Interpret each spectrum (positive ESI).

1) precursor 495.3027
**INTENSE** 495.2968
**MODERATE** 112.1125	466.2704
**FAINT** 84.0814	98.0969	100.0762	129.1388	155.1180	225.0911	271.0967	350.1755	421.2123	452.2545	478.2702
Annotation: Fragments with one fitting formula: 155.1180 C8H15N2O+, 129.1388 C7H17N2+, 112.1125 C7H14N+, 100.0762 C5H10NO+, 98.0969 C6H12N+, 84.0814 C5H10N+. Possible markers: 84.0814 (lysine or pipecolate immonium). Retention 0.3 min.

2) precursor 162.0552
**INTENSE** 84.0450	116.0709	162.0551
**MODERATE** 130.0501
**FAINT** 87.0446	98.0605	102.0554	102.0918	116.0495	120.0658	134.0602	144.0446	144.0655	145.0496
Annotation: Ion formula C9H8NO2+; adduct and structure open. Retention 0.3 min.

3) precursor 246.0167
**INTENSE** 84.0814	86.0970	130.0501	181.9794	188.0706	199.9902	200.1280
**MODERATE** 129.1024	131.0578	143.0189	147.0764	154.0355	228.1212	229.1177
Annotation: Fragments with one fitting formula: 130.0501 C5H8NO3+. Retention 0.3 min.

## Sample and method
Species: Mus musculus
Mass spectrometer: Q Exactive
Material: feces
Health: healthy
Method: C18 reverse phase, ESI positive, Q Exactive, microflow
Treatment: iron-deficient diet
Extract: methanol-water (4:1)
Time: day 0
Study: 09182020 Mouse diet study microflow
Keywords: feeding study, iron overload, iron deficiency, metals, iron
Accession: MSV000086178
